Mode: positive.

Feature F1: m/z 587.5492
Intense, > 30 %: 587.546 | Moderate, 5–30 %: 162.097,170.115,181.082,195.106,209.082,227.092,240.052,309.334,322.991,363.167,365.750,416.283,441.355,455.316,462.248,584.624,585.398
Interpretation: The ion is C36H72N2NaO2+. Another ion of the same compound would help confirm this. Observed at 10.4 min.

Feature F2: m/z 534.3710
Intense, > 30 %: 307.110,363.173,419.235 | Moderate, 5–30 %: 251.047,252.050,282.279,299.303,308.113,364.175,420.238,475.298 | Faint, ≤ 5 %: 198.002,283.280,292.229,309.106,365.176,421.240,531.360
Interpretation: C31H53NO4P+; most likely C31H49O4P as [M+NH4]+. No structure assigned. Observed at 10.4 min.
Candidates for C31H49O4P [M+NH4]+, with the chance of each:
- CC(C)OP(=O)(Oc1ccc(C(C)(C)C)cc1C(C)(C)C)Oc1ccc(C(C)(C)C)cc1C(C)(C)C (in silico), p=9%
- CCCOP(=O)(Oc1ccc(C(C)(C)C)cc1C(C)(C)C)Oc1ccc(C(C)(C)C)cc1C(C)(C)C (in silico), p=7%
- other, p=84%
Peaks:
- 475.298 C28H44O4P+
- 419.235 C24H36O4P+
- 363.173 C20H28O4P+
- 307.110 C16H20O4P+
- 282.279 C18H36NO+
- 251.047 C12H12O4P+

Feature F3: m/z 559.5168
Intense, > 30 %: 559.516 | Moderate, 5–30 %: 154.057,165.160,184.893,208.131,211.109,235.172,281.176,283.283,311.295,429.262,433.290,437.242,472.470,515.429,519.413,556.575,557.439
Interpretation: Best ion formula, uncertain: C34H68N2NaO2+. Another ion of the same compound would help confirm this. Observed at 10.5 min.

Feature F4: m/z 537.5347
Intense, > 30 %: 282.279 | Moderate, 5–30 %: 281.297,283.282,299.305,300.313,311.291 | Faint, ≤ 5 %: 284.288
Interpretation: Tentatively N-[2-(hexadecanoylamino)ethyl]hexadecanamide, CCCCCCCCCCCCCCCC(=O)NCCNC(=O)CCCCCCCCCCCCCCC or a related isomer (C34H68N2O2, [M+H]+). A better scan would help confirm this. Observed at 10.5 min.
Candidates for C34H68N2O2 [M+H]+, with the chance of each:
- N-[2-(hexadecanoylamino)ethyl]hexadecanamide, CCCCCCCCCCCCCCCC(=O)NCCNC(=O)CCCCCCCCCCCCCCC, p=54%
- 2-hexyl-N-[2-(2-hexyldecanoylamino)ethyl]decanamide, CCCCCCCCC(CCCCCC)C(=O)NCCNC(=O)C(CCCCCC)CCCCCCCC, p=3%
- other, p=43%
Peaks:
- 299.305 C18H39N2O+
- 282.279 C18H36NO+
- 281.297 C18H37N2+

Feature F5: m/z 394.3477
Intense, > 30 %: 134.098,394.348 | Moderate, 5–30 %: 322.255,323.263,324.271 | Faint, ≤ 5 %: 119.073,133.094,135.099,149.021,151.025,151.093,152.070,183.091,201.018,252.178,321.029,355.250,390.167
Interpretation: Tentatively DODPA, CC(C)(C)CC(C)(C)c1ccc(Nc2ccc(C(C)(C)CC(C)(C)C)cc2)cc1 or a related isomer (C28H43N, [M+H]+). Class: Benzene and substituted derivatives. Observed at 10.6 min.
Candidates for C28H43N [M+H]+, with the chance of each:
- DODPA, CC(C)(C)CC(C)(C)c1ccc(Nc2ccc(C(C)(C)CC(C)(C)C)cc2)cc1, p=43%
- CCC(C)CC(C)(C)c1ccc(Nc2ccc(C(C)(C)CC(C)(C)C)cc2)cc1, p=6%
- other, p=51%
Peaks:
- 394.348 C28H44N+ (precursor)
- 324.271 C23H34N+
- 322.255 C23H32N+
- 134.098 C9H12N+

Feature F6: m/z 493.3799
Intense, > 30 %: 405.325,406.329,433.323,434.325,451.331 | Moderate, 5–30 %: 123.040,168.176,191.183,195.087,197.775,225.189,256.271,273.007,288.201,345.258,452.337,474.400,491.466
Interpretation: Neutral losses: C3H6 to 451.331. Low-mass fragments fit 168.176 C11H22N+. Observed at 10.7 min.

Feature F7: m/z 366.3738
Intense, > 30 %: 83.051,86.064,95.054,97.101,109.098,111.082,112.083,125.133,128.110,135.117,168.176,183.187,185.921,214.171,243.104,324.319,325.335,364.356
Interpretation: Best ion formula, uncertain: C24H48NO+. Much of the strong signal is not assigned to this ion. Observed at 10.7 min.

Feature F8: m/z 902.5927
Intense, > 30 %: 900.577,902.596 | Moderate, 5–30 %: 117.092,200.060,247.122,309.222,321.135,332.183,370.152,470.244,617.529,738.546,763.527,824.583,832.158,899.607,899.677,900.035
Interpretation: Low-mass fragments fit 117.092 C6H13O2+. Observed at 10.7 min.

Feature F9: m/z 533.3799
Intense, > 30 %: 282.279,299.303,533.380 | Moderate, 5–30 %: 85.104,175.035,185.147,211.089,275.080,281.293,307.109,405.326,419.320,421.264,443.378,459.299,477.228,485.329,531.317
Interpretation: Not annotated. Observed at 10.7 min.

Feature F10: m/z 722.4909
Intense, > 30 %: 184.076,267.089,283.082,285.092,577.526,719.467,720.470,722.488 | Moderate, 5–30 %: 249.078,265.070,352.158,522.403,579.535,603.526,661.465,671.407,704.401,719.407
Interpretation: Unassigned. Observed at 10.8 min.

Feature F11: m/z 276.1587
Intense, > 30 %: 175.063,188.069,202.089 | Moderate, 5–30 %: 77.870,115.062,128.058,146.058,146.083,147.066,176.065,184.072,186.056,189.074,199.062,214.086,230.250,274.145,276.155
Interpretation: C16H22NO3+; most likely C16H21NO3 as [M+H]+. No structure assigned. Observed at 10.8 min.

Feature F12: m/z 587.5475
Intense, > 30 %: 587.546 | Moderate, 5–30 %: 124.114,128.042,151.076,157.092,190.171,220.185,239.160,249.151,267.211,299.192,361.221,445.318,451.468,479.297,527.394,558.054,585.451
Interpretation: Best ion formula, uncertain: C36H72N2NaO2+. Another ion of the same compound would help confirm this. Observed at 10.8 min.

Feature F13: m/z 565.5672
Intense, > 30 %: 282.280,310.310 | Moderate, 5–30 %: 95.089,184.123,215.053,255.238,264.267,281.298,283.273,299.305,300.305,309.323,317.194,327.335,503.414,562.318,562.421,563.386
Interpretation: Best ion formula, uncertain: C36H73N2O2+. Observed at 10.9 min.

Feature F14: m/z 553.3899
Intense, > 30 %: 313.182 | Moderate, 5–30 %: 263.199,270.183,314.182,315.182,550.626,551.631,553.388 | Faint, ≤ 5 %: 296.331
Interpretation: Best ion formula, uncertain: C30H58NaO5S+. Observed at 10.9 min.
Candidates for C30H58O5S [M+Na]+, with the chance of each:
- Didodecyl 3,3'-sulphinylbispropionate, CCCCCCCCCCCCOC(=O)CC[S+]([O-])CCC(=O)OCCCCCCCCCCCC, p=48%
- other, p=52%

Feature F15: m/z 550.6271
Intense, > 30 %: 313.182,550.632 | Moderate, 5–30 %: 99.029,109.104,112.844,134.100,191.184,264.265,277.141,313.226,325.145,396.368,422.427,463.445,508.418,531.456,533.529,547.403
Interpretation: Best ion formula, uncertain: C38H80N+. A better scan would help confirm this. Much of the strong signal is not assigned to this ion. Observed at 11.0 min.

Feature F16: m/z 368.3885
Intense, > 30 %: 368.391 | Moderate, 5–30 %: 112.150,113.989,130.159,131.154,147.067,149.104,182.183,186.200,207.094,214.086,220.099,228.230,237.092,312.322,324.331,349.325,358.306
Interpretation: Best ion formula, uncertain: C24H50NO+. A better scan would help confirm this. Much of the strong signal is not assigned to this ion. Observed at 11.0 min.

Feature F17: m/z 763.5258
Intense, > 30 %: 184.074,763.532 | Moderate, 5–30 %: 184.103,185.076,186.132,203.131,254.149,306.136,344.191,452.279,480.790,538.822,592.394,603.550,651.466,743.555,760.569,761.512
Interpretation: A weak lead: PS 33:2, C39H72NO10P, [M+NH4]+. Observed at 11.0 min.
Peaks:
- 763.532 C39H76N2O10P+ (precursor)
- 651.466 C33H68N2O8P+
- 452.279 C21H43NO7P+
- 184.074 C5H15NO4P+

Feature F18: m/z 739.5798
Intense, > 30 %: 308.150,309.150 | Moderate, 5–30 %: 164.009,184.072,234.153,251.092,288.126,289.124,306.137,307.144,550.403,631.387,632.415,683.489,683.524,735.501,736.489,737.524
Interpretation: Best ion formula, uncertain: C45H80NaO6+. The call may need more than this one scan. Much of the strong signal is not assigned to this ion. Observed at 11.2 min.

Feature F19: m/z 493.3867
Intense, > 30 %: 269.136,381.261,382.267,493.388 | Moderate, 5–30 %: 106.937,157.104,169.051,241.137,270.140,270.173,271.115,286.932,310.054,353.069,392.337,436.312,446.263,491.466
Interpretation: Best ion formula, uncertain: C28H54NaO5+. A better scan would help confirm this. Observed at 11.3 min.

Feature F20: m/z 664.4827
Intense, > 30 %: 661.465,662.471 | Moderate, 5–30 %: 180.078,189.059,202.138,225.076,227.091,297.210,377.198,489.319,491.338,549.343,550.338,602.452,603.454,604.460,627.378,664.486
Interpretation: Tentative formulas, best first: C35H72NO6P2+ (93% of fragment height). Observed at 11.4 min.

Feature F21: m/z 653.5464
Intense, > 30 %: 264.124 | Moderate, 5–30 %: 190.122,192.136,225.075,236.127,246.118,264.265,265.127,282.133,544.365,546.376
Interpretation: Best ion formula, uncertain: C38H73N2O6+. Another ion of the same compound would help confirm this. Observed at 11.5 min.
Peaks:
- 282.133 C14H20NO5+
- 264.124 C14H18NO4+
- 236.127 C13H18NO3+
- 225.075 C11H13O5+
- 190.122 C12H16NO+

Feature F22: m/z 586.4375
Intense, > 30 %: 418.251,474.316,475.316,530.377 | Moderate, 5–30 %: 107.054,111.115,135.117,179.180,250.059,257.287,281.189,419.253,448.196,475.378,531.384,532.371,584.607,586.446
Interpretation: Best ion formula, uncertain: C38H56N3O2+. Observed at 11.7 min.
Peaks:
- 530.377 C34H48N3O2+
- 474.316 C30H40N3O2+
- 418.251 C26H32N3O2+
- 281.189 C20H25O+
- 179.180 C13H23+
- 135.117 C10H15+

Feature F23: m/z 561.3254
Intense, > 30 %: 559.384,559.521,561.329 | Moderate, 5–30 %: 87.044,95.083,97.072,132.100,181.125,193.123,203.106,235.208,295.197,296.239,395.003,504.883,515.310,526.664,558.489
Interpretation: Low-mass fragments fit 87.044 C4H7O2+. Observed at 12.1 min.

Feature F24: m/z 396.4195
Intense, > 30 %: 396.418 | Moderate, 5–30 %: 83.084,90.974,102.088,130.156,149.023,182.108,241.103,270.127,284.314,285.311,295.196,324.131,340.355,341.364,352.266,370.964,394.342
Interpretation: Best ion formula, uncertain: C26H54NO+. Observed at 12.1 min.

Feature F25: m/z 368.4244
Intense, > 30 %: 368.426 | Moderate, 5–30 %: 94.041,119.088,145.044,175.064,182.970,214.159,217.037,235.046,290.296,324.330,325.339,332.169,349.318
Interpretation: Best ion formula, uncertain: C25H54N+. A better scan would help confirm this. Observed at 12.3 min.

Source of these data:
Species named by the depositors: Homo sapiens
Instrument: maXis
Preparation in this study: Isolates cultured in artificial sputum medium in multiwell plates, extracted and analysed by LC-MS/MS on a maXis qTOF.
Medium: artificial sputum medium
Material: culture
Dataset: CF Strains ASM Media
